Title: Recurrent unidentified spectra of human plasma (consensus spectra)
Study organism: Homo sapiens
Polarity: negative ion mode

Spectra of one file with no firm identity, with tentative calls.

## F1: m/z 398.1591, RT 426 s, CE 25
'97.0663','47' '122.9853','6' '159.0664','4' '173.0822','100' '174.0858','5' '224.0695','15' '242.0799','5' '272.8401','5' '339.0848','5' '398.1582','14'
Tentative formulas, best first: C15H29NO9P- 0.76. Under C15H29NO9P-: main product ions: 339.0848 C12H20O9P-, 242.0799 C7H17NO6P-, 224.0695 C7H15NO5P-, 173.0822 C8H13O4-, 159.0664 C7H11O4-, 122.9853 C2H4O4P-, 97.0663 C6H9O-. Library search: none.

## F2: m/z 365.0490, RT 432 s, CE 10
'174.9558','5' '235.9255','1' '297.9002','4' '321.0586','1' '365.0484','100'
Likely inorganic or metal-containing ion. Estimated probability 0.65.

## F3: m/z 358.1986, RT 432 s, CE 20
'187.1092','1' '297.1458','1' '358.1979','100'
Ion C16H28N3O6-, likely [M-H]- of C16H29N3O6; structure open. A better scan would help confirm this. Estimated probability 0.90.
Peak assignments: 358.1979 = C16H28N3O6- (precursor) | 297.1458 = C14H21N2O5- loss of C2H7NO | 187.1092 = C8H15N2O3-

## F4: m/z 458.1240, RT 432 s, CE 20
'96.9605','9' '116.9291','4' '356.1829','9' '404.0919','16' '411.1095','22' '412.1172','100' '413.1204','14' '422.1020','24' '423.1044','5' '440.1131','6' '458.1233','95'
Losses from the precursor: 2 H2O to 422.1020, CH2O2 to 412.1172, 3 H2O to 404.0919. Formula: undetermined. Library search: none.

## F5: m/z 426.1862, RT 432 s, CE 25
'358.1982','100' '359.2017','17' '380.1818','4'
Ion C17H29N3NaO8-, likely [M-H+HCOONa]- of C16H29N3O6; structure open. Another ion of the same compound would help confirm this. Estimated probability 0.76.
Peak assignments: 358.1982 = C16H28N3O6- loss of CHNaO2

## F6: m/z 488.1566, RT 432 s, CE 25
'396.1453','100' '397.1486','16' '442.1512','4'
Ion formula probably C24H26NO10-. Estimated probability 0.65.
Peak assignments: 442.1512 = C23H24NO8- loss of CH2O2 | 396.1453 = C22H22NO6- loss of C2H4O4

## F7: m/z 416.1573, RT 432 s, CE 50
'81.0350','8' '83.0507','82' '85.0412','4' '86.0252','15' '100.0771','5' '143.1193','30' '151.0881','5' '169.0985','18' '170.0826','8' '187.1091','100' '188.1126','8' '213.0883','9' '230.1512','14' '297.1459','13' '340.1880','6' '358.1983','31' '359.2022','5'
Fragments with one fitting formula: 170.0826 C8H12NO3-, 169.0985 C8H13N2O2-, 143.1193 C7H15N2O-, 100.0771 C5H10NO-, 86.0252 C3H4NO2-, 83.0507 C5H7O-, 81.0350 C5H5O-. Formula: undetermined. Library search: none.

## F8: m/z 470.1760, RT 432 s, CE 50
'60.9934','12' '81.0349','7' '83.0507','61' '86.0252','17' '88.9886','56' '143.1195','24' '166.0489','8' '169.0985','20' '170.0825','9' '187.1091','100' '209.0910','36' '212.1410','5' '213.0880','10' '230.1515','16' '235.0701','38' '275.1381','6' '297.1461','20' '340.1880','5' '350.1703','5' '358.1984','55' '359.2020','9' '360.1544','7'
Fragments with one fitting formula: 170.0825 C8H12NO3-, 169.0985 C8H13N2O2-, 86.0252 C3H4NO2-, 83.0507 C5H7O-, 81.0349 C5H5O-. Formula: undetermined. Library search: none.

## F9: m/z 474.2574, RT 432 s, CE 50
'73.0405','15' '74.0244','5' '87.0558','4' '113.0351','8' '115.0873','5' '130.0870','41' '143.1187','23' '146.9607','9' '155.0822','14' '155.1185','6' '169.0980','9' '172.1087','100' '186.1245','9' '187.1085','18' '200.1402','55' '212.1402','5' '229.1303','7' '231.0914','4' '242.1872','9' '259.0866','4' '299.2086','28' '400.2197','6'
Ion C20H36N5O8-, likely [M-H]- of C20H37N5O8; structure open. A better scan would help confirm this. Estimated probability 0.92.
Peak assignments: 400.2197 = C17H30N5O6- loss of C3H6O2 | 299.2086 = C14H27N4O3- | 259.0866 = C17H11N2O- | 242.1872 = C12H24N3O2- | 229.1303 = C9H17N4O3- | 212.1402 = C10H18N3O2- | 200.1402 = C9H18N3O2- | 187.1085 = C8H15N2O3- | 186.1245 = C8H16N3O2- | 172.1087 = C7H14N3O2- | 169.0980 = C8H13N2O2- | 155.1185 = C8H15N2O- | 155.0822 = C7H11N2O2- | 143.1187 = C7H15N2O- | 130.0870 = C6H12NO2- | 115.0873 = C5H11N2O- | 113.0351 = C4H5N2O2- | 87.0558 = C3H7N2O- | 74.0244 = C2H4NO2- | 73.0405 = C2H5N2O-

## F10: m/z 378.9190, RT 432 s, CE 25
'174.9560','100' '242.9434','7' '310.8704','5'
Likely inorganic or metal-containing ion. Estimated probability 0.80.

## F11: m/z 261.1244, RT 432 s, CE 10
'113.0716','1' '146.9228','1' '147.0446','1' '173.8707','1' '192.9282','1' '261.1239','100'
Ion C14H17N2O3-, likely [M-H]- of C14H18N2O3; structure open.

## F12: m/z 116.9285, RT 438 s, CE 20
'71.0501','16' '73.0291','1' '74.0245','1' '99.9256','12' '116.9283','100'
Formula: undetermined. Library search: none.

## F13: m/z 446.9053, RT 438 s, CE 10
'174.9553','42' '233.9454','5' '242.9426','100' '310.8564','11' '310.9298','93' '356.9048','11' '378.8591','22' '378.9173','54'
Likely inorganic or metal-containing ion. Estimated probability 0.80.

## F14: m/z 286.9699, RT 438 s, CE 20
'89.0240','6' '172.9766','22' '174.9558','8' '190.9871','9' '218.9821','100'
Likely inorganic or metal-containing ion. Estimated probability 0.80.

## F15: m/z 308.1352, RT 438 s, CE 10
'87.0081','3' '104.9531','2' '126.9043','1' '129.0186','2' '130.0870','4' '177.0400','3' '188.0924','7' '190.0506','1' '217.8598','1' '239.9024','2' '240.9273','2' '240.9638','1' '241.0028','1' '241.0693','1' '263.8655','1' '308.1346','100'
Ion formula probably C12H22NO8-. Estimated probability 0.69.
Peak assignments: 308.1346 = C12H22NO8- (precursor) | 190.0506 = C10H8NO3- | 188.0924 = C8H14NO4- | 177.0400 = C6H9O6- | 130.0870 = C6H12NO2- | 129.0186 = C5H5O4- | 87.0081 = C3H3O3-
Possible structures for C12H23NO8 [M-H]- (probability): CC(C)CC(NC(=O)C(O)C(O)C(O)C(O)CO)C(=O)O 0.38 | 6-(2,3,4,5,6-pentahydroxyhexanoylamino)hexanoic acid, O=C(O)CCCCCNC(=O)C(O)C(O)C(O)C(O)CO 0.08 | 2-(2,3,4,5,6-pentahydroxyhexanoylamino)hexanoic acid, CCCCC(NC(=O)C(O)C(O)C(O)C(O)CO)C(=O)O 0.06 | other 0.48

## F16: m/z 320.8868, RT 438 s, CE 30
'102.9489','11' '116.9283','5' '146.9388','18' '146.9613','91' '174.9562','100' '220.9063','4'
Likely inorganic or metal-containing ion. Estimated probability 0.80.

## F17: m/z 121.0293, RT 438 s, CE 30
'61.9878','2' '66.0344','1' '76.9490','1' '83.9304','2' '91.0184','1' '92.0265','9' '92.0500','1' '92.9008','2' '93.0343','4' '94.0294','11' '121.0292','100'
Ion formula C7H5O2-; adduct and structure open.

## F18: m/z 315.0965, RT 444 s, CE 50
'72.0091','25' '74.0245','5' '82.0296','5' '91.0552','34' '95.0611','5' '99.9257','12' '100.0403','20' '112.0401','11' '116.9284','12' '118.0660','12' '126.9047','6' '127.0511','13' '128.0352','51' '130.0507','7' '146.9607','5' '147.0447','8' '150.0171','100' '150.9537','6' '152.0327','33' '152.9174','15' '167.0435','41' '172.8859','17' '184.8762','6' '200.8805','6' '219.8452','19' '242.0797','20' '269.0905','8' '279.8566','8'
Fragments with one fitting formula: 130.0507 C5H8NO3-, 128.0352 C5H6NO3-, 127.0511 C5H7N2O2-, 118.0660 C8H8N-, 112.0401 C5H6NO2-, 100.0403 C4H6NO2-, 95.0611 C5H7N2-, 91.0552 C7H7-, 82.0296 C4H4NO-, 74.0245 C2H4NO2-, 72.0091 C2H2NO2-. Tentative formulas, best first: C14H14F3N2O3- 0.18. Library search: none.

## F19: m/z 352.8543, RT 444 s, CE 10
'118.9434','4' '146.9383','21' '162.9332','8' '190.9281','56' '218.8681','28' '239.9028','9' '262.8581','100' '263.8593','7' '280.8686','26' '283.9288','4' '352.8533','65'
Likely inorganic or metal-containing ion. Estimated probability 0.80.
